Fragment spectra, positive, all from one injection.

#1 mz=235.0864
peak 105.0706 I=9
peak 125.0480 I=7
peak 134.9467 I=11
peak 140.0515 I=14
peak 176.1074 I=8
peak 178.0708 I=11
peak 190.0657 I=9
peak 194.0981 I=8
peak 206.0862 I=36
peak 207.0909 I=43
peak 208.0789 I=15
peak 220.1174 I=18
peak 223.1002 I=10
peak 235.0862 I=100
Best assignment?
Ion formula probably C15H11N2O+. Elutes at 4.9 min.

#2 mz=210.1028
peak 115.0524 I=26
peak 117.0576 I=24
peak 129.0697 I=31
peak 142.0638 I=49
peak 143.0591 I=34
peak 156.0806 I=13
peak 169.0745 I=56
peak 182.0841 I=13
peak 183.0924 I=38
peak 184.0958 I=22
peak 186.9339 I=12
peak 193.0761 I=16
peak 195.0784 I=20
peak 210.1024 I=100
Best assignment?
Ion formula probably C13H12N3+. Elutes at 4.6 min.

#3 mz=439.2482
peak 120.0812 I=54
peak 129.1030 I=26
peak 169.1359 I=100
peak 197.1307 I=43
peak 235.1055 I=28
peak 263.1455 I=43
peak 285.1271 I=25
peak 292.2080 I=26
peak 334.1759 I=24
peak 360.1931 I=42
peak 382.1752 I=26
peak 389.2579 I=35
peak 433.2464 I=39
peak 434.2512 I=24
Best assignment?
Small ions: 129.1030 C6H13N2O+, 120.0812 C8H10N+. Often a marker: 120.0812 (phenylalanine immonium); isomers are possible. Elutes at 4.0 min.

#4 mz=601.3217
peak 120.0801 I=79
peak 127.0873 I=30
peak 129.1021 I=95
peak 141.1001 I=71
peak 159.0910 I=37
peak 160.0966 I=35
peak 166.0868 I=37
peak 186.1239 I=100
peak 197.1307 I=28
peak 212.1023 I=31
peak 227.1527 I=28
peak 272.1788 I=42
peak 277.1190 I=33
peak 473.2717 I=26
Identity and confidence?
Small ions: 159.0910 C10H11N2+, 127.0873 C6H11N2O+, 120.0801 C8H10N+. Often a marker: 159.0910 (tryptophan immonium), 120.0801 (phenylalanine immonium); isomers are possible. Elutes at 4.3 min.

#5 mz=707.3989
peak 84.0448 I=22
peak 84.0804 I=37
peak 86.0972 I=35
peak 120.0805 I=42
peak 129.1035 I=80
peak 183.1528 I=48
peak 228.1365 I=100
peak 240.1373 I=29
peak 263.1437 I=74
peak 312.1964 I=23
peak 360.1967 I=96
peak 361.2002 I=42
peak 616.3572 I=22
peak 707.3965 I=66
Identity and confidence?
Small ions: 120.0805 C8H10N+, 86.0972 C5H12N+, 84.0804 C5H10N+, 84.0448 C4H6NO+. Often a marker: 120.0805 (phenylalanine immonium), 86.0972 (leucine or isoleucine immonium), 84.0804 (lysine or pipecolate immonium); isomers are possible. Elutes at 4.3 min.

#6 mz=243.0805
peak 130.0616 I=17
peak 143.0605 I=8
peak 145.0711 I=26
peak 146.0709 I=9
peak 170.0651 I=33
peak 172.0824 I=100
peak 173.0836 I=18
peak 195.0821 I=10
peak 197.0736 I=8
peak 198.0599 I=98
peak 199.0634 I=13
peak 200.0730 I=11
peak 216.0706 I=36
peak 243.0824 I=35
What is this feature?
Precursor loses CH3NO to 198.0599. Elutes at 3.6 min.

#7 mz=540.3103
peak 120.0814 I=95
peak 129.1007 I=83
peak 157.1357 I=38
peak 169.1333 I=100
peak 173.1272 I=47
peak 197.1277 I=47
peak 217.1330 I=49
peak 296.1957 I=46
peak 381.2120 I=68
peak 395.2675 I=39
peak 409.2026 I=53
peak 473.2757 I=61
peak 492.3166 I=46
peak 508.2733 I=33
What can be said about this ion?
Small ions: 120.0814 C8H10N+. Often a marker: 120.0814 (phenylalanine immonium); isomers are possible. Elutes at 4.7 min.

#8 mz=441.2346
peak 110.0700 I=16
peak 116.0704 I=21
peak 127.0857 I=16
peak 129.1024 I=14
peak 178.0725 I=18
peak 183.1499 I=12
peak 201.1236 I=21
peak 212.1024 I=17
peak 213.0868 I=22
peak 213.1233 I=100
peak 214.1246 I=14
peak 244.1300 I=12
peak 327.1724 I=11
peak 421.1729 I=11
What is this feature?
Small ions: 129.1024 C6H13N2O+, 116.0704 C5H10NO2+. Elutes at 2.2 min.

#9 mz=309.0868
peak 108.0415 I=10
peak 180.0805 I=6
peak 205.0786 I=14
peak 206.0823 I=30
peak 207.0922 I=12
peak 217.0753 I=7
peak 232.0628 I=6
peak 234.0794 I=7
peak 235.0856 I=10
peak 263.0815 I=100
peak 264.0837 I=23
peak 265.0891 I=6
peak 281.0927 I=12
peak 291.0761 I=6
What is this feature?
[M+H]+ of C17H12N2O4, probably Flazin, O=C(O)c1cc2c([nH]c3ccccc32)c(-c2ccc(CO)o2)n1. Confidence 0.79. Elutes at 4.1 min.
Chance of each structure for C17H12N2O4 [M+H]+: Flazin, O=C(O)c1cc2c([nH]c3ccccc32)c(-c2ccc(CO)o2)n1: 79%; not listed: 21%
Fragment ions: m/z 180.0805 C13H10N+; m/z 207.0922 C14H11N2+; m/z 217.0753 C15H9N2+ (C2H4O4 lost); m/z 235.0856 C15H11N2O+ (C2H2O3 lost); m/z 263.0815 C16H11N2O2+ (CH2O2 lost); m/z 281.0927 C16H13N2O3+ (CO lost); m/z 291.0761 C17H11N2O3+ (H2O lost)

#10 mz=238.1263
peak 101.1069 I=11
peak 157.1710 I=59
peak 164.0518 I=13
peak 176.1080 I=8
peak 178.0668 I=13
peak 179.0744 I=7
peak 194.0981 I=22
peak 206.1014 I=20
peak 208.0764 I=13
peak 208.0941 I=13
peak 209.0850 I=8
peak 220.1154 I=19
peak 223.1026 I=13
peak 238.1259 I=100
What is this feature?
Ion formula probably C13H20NOS+. A better scan would help confirm this. Elutes at 4.8 min.

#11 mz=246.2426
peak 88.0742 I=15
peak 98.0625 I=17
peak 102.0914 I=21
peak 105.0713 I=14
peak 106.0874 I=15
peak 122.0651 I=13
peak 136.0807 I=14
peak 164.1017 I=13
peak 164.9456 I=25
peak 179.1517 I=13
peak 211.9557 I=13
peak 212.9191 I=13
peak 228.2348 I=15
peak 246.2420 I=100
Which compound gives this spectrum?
Ion formula probably C14H32NO2+. Much of the strong signal is not assigned to this ion. Elutes at 4.6 min.

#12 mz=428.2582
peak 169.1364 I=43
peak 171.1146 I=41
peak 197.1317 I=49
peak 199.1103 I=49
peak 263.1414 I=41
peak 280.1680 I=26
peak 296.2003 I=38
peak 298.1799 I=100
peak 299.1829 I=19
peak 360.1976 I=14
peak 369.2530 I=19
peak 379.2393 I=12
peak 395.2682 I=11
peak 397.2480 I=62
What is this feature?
No annotation. Elutes at 4.0 min.

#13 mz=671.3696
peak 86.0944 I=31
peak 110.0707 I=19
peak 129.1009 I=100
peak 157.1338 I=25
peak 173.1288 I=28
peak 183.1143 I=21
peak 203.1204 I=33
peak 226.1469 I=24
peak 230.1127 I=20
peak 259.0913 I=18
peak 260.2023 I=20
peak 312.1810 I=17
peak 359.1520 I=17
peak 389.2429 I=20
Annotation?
Small ions: 157.1338 C8H17N2O+, 110.0707 C5H8N3+. Often a marker: 110.0707 (histidine immonium); isomers are possible. Elutes at 4.9 min.

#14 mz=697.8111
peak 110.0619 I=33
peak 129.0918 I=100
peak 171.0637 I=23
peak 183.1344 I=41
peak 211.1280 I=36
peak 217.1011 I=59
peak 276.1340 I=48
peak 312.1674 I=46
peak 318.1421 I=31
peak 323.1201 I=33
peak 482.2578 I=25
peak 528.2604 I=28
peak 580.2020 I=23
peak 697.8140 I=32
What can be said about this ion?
Small ions: 129.0918 C7H13O2+. Elutes at 3.1 min.

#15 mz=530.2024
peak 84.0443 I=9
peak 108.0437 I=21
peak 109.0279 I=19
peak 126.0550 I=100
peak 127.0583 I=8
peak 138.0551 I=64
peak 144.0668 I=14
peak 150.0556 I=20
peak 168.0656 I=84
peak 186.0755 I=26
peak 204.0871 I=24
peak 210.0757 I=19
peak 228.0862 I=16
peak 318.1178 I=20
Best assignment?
Small ions: 168.0656 C8H10NO3+, 138.0551 C7H8NO2+, 126.0550 C6H8NO2+, 84.0443 C4H6NO+. Elutes at 2.3 min.

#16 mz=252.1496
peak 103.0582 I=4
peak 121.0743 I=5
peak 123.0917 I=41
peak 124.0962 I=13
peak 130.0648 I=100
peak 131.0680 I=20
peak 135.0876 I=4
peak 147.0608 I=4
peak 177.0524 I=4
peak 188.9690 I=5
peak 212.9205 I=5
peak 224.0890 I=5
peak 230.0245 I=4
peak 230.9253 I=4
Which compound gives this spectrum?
C16H18N3+; most likely C16H17N3 as [M+H]+. No structure assigned. A better scan would help confirm this. Confidence 0.78. Elutes at 5.0 min.
Fragment ions: m/z 123.0917 C7H11N2+; m/z 130.0648 C9H8N+

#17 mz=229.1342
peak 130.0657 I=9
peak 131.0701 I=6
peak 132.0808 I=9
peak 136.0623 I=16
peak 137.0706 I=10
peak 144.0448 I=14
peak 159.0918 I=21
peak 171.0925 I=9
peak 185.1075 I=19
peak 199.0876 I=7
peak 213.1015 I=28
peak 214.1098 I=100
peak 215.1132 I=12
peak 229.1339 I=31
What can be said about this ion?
[M+H]+ of C14H16N2O, probably Aureusimine B, CC(C)c1ncc(Cc2ccccc2)[nH]c1=O. Confidence 0.70. Elutes at 4.6 min.
Chance of each structure for C14H16N2O [M+H]+: Aureusimine B, CC(C)c1ncc(Cc2ccccc2)[nH]c1=O: 70%; not listed: 30%
Fragment ions: m/z 130.0657 C9H8N+ (C5H9NO lost); m/z 132.0808 C9H10N+ (C5H7NO lost); m/z 136.0623 C7H8N2O+•; m/z 137.0706 C7H9N2O+ from *c1cnc(C(C)C)c(=O)[nH]1; m/z 144.0448 C9H6NO+ (C5H11N lost); m/z 159.0918 C10H11N2+ (C4H6O lost); m/z 171.0925 C11H11N2+ (C3H6O lost); m/z 185.1075 C12H13N2+ (C2H4O lost); m/z 199.0876 C12H11N2O+ (C2H6 lost); m/z 213.1015 C13H13N2O+ (CH4 lost); m/z 214.1098 C13H14N2O+•; m/z 229.1339 C14H17N2O+ (precursor)

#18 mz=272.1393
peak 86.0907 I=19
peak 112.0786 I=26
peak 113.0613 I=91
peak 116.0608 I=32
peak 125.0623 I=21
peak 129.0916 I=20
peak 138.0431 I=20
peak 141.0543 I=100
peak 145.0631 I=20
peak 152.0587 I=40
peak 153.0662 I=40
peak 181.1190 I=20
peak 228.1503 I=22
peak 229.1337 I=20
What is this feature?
Precursor loses HNCO to 229.1337, CO2 to 228.1503. Small ions: 129.0916 C7H13O2+. Elutes at 2.9 min.

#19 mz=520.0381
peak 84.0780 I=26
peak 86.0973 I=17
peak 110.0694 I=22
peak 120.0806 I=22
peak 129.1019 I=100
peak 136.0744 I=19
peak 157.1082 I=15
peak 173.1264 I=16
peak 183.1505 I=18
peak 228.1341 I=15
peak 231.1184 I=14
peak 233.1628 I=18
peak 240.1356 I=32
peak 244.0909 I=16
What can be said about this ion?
Small ions: 120.0806 C8H10N+, 86.0973 C5H12N+. Often a marker: 120.0806 (phenylalanine immonium), 86.0973 (leucine or isoleucine immonium); isomers are possible. Elutes at 4.1 min.

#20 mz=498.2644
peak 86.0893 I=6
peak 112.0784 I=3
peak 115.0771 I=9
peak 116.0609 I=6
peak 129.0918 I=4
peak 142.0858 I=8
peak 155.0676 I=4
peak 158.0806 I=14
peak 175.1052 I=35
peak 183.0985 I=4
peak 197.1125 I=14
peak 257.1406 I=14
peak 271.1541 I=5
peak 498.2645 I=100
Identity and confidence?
Small ions: 129.0918 C7H13O2+. Elutes at 2.6 min.

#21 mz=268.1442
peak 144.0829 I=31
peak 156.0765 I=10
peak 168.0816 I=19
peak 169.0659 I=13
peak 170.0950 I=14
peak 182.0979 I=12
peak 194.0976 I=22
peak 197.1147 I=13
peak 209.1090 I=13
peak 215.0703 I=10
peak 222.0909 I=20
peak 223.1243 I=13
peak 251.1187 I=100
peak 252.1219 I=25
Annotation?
Ion formula probably C16H18N3O+. Elutes at 4.4 min.

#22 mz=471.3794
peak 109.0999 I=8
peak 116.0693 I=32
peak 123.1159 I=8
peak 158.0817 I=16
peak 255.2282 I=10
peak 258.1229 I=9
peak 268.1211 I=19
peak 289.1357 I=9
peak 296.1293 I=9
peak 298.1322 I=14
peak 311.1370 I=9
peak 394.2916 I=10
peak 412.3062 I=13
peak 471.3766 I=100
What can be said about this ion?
Precursor loses C3H9N to 412.3062. Small ions: 158.0817 C7H12NO3+, 123.1159 C9H15+. Elutes at 5.2 min.

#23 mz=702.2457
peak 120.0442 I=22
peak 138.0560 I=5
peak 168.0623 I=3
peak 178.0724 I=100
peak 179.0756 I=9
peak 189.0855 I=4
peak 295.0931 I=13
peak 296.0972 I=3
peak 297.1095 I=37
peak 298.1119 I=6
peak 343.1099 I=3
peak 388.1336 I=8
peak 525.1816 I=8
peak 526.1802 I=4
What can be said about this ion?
Ion formula probably C29H36N9O12+. Confidence 0.54. Elutes at 2.3 min.
Chance of each structure for C29H35N9O12 [M+H]+: Nc1nc2c(c(=O)[nH]1)N=C(CNc1ccc(C(=O)NC(CCC(=O)NC(CCC(=O)NC(CCC(=O)O)C(=O)O)C(=O)O)C(=O)O)cc1)CN2: 32%; not listed: 68%
Fragment ions: m/z 120.0442 C7H6NO+; m/z 178.0724 C7H8N5O+

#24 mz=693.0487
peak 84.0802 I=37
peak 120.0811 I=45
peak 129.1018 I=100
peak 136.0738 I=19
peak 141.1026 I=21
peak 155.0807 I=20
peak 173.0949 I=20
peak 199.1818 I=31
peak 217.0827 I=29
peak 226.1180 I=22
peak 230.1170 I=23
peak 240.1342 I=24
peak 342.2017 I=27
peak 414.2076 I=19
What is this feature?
Small ions: 141.1026 C7H13N2O+, 120.0811 C8H10N+, 84.0802 C5H10N+. Often a marker: 120.0811 (phenylalanine immonium), 84.0802 (lysine or pipecolate immonium); isomers are possible. Elutes at 4.1 min.

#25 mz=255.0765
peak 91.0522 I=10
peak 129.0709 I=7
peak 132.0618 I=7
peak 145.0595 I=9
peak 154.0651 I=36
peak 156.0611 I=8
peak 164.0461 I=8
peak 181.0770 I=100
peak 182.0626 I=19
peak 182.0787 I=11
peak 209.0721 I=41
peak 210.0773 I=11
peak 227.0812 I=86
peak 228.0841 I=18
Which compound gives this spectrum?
Composition C14H11N2O3+; not identified further. A better scan would help confirm this. Elutes at 4.6 min.

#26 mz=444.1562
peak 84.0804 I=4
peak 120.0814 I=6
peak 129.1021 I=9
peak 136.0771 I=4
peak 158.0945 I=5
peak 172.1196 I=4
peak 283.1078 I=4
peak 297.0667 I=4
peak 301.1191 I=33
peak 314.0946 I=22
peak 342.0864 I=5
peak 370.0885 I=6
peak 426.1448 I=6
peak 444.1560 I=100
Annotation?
Formula candidates: C25H22N3O5+ 0.23; C22H23FN3O6+ 0.13. Precursor loses H2O to 426.1448. Small ions: 120.0814 C8H10N+, 84.0804 C5H10N+. Often a marker: 120.0814 (phenylalanine immonium); isomers are possible. Elutes at 4.1 min.

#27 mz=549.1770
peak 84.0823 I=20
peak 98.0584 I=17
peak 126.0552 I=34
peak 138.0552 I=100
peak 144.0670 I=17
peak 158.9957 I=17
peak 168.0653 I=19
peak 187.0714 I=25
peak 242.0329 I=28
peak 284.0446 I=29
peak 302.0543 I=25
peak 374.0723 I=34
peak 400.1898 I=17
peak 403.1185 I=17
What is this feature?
Precursor loses C6H10O4 to 403.1185. Small ions: 138.0552 C7H8NO2+, 126.0552 C6H8NO2+. Elutes at 2.2 min.

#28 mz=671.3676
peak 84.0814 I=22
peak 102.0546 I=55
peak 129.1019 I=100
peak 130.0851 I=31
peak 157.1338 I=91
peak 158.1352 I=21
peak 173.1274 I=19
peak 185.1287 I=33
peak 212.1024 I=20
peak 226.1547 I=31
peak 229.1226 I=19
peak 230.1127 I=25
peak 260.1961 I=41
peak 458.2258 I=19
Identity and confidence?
Small ions: 157.1338 C8H17N2O+, 102.0546 C4H8NO2+, 84.0814 C5H10N+. Often a marker: 84.0814 (lysine or pipecolate immonium); isomers are possible. Elutes at 4.4 min.

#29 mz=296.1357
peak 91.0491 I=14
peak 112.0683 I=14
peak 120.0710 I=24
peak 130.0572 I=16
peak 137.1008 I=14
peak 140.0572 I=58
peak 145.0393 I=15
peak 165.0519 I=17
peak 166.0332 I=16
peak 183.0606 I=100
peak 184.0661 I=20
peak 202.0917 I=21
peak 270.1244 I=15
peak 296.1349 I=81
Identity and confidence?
No confident match or formula. Elutes at 3.2 min.

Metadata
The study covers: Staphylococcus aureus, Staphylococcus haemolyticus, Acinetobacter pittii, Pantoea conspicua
Mass spectrometer: maXis
Method: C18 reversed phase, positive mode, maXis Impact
Extract: 50% methanol
Material: bacterial isolate extract
Title: Metabolome vs Metagenome Project
Accession: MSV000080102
